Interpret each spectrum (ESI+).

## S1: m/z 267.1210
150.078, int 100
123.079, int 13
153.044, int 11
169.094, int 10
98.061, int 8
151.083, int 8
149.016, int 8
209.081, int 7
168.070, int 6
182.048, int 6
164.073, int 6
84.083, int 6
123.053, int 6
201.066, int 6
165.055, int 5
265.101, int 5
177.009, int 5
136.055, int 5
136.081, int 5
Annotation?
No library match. Formula: undetermined. By mass alone: 84.083 C5H10N+. Retention time: 0.7 min.

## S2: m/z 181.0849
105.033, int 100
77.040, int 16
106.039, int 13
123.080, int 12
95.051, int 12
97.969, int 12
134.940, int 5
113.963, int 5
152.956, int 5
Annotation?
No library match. Ranked ion formulas (unconfirmed): C10H13O3+, score 0.30. Retention time: 1.7 min.

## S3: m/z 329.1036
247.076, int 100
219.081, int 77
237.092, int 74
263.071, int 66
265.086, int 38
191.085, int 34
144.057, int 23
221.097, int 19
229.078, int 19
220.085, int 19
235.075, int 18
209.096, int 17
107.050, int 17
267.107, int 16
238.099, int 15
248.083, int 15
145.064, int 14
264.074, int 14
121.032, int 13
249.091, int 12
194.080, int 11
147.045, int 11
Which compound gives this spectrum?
Ion C18H17O6+, likely [M+H]+ of C18H16O6; structure open. Estimated probability 0.89. Retention time: 3.5 min.
Peak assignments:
  265.086 = C17H13O3+ (CH2O2 + H2O lost)
  263.071 = C17H11O3+ (CH6O3 lost)
  249.091 = C17H13O2+ (CH4O4 lost)
  247.076 = C17H11O2+ (CH6O4 lost)
  237.092 = C16H13O2+ (C2H4O4 lost)
  235.075 = C16H11O2+ (C2H6O4 lost)
  221.097 = C16H13O+
  219.081 = C16H11O+
  209.096 = C15H13O+
  191.085 = C15H11+
  147.045 = C9H7O2+
  145.064 = C10H9O+
  107.050 = C7H7O+

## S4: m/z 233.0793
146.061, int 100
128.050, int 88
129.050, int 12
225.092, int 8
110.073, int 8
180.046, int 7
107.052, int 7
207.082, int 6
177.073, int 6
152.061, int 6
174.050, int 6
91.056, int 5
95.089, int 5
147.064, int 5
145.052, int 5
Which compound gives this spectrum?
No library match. Formula: undetermined. Retention time: 3.8 min.

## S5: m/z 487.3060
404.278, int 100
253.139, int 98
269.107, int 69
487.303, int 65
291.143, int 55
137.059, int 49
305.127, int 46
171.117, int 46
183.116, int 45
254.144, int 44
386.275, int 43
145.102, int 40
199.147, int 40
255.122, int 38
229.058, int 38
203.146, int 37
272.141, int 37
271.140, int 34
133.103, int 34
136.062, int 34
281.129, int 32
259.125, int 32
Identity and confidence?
Ion formula probably C29H43O6+. This ion alone may not settle the call. Retention time: 4.7 min.

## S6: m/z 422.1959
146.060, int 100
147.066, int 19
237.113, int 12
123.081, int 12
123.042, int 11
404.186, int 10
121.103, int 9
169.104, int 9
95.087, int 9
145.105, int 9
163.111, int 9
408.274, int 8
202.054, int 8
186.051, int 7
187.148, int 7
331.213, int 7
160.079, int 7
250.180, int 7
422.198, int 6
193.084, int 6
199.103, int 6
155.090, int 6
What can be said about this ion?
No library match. Ranked ion formulas (unconfirmed): C17H32N3O7S+, score 0.17. By mass alone: 121.103 C9H13+, 95.087 C7H11+. Retention time: 4.9 min.

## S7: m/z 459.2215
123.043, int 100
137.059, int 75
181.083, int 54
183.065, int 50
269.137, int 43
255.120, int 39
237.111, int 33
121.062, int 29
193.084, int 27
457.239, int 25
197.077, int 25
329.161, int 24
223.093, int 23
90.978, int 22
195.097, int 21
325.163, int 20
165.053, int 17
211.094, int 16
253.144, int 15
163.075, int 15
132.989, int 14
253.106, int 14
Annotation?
Ion formula probably C20H36NaO10+. This ion alone may not settle the call. Estimated probability 0.76. Retention time: 12.0 min.
Peak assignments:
  269.137 = C12H22NaO5+
  255.120 = C11H20NaO5+
  253.106 = C11H18NaO5+
  237.111 = C11H18NaO4+
  223.093 = C10H16NaO4+
  211.094 = C9H16NaO4+
  197.077 = C8H14NaO4+
  193.084 = C9H14NaO3+
  181.083 = C8H14NaO3+
  165.053 = C7H10NaO3+
  121.062 = C6H10NaO+
  90.978 = C3NaO2+

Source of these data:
Species: Ceratotherium simum simum
Acquired on: maXis
Study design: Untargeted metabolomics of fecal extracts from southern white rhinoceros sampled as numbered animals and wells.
Sample: extract: methanol; material: feces; method: C18 RP-UHPLC, positive mode, Bruker maXis Impact
Dataset: SD Zoo - TheWilds - Maxis
